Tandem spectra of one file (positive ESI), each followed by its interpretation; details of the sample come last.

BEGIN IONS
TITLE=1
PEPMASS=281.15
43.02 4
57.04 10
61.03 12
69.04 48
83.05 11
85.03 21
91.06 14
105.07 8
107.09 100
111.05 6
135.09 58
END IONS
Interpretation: Tentative composition C14H21N2O4+. The call may need more than this one scan. Observed at 0.6 min.

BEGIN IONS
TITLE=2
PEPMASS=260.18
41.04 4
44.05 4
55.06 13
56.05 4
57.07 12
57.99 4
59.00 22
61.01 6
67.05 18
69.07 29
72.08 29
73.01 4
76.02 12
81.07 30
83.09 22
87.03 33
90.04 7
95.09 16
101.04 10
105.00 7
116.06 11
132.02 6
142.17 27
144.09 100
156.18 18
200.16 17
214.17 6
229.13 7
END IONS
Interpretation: Tentative composition C13H26NO4+. The call may need more than this one scan. Observed at 0.8 min.

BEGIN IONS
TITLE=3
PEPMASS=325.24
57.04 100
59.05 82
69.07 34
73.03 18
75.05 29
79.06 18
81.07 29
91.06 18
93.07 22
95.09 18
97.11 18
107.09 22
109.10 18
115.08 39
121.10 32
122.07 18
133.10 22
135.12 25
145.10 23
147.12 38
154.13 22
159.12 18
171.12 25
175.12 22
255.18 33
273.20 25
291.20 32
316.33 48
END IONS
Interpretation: Tentative composition C19H33O4+. The call may need more than this one scan. Observed at 0.8 min.

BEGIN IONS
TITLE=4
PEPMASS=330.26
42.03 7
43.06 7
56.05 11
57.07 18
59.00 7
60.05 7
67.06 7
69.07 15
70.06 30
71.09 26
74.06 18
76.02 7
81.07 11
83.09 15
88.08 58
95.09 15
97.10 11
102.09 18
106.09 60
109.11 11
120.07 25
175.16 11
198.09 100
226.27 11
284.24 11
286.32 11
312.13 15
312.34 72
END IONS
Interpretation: Tentative composition C18H36NO4+. The call may need more than this one scan. Observed at 0.8 min.

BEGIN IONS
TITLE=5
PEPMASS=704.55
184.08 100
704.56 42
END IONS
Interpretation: Tentative composition C39H79NO7P+. This scan alone may not settle the call. Observed at 0.8 min.

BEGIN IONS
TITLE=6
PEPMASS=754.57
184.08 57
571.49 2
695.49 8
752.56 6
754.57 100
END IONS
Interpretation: Tentative composition C43H81NO7P+. The call may need more than this one scan. Observed at 0.8 min.

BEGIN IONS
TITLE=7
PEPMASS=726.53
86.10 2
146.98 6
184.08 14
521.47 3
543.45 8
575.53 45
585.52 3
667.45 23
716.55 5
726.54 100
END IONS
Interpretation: Tentative composition C39H78NNaO7P+. Class: Glycerophospholipids. Another ion of the same compound would help confirm this. Observed at 0.8 min.

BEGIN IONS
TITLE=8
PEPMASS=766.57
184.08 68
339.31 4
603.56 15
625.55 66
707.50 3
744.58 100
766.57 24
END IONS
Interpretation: Tentative composition C44H81NO7P+. Observed at 0.8 min.

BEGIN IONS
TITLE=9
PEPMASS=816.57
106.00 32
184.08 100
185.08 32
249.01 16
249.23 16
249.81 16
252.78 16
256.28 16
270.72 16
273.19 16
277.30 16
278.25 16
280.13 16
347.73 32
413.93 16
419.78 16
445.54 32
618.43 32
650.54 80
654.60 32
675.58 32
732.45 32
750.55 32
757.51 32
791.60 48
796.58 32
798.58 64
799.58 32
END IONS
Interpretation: Tentative composition C44H83NO10P+. The call may need more than this one scan. Observed at 0.9 min.

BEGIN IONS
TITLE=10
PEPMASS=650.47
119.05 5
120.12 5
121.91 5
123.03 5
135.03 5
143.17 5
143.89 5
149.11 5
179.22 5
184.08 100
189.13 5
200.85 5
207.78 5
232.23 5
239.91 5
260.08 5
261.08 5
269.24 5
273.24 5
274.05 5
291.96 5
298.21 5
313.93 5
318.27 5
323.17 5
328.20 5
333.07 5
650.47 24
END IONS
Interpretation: A weak lead: PC 26:0, C34H68NO8P, [M+H]+. Observed at 1.0 min.

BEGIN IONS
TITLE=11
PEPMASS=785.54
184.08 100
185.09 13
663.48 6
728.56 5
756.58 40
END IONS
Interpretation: Tentative composition C45H79NaO7P+. Another ion of the same compound would help confirm this. Observed at 1.0 min.

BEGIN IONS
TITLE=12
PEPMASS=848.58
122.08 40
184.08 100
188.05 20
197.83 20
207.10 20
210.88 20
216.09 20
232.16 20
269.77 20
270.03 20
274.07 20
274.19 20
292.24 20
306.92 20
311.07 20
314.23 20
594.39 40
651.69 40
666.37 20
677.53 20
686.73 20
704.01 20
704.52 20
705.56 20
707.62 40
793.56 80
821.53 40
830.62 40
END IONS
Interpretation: A weak lead: PC 40:7;O, C48H82NO9P, [M+H]+. Observed at 1.1 min.

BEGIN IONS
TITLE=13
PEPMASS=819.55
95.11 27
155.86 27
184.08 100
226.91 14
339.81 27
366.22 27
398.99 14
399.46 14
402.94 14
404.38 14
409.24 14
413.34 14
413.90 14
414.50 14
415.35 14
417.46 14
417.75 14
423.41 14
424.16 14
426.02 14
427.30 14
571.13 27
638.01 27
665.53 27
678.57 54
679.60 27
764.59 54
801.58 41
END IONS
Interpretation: Tentative composition C47H80O9P+. Another ion of the same compound would help confirm this. Observed at 1.4 min.

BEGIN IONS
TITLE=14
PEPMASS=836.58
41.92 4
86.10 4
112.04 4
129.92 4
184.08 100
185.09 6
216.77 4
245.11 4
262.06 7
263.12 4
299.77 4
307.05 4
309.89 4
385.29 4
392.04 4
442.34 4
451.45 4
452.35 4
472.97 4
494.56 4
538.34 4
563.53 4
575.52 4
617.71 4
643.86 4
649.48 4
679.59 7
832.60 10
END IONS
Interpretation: Tentative composition C47H83NO9P+. Observed at 1.4 min.

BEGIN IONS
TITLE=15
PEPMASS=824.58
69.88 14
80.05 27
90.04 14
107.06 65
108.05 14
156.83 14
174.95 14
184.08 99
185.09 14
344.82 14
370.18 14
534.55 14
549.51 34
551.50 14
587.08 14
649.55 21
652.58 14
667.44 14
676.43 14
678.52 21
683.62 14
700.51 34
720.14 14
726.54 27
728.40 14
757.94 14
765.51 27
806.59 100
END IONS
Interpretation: Tentative composition C46H83NO9P+. Observed at 1.5 min.

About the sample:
Acquired on: ABI Sciex 6600 TripleTOF
Run type: pooled QC
Sample: sample source: MCF-7 cell; treatment: quality control; material: Breast cancer cells; chromatography: Reversed phase; ACQUITY UPLC BEH Amide (100 x 2.1mm,1.7um)
Data set: Untargeted metabolomic profile in control and YEATS4 knockdown MCF-7 cells
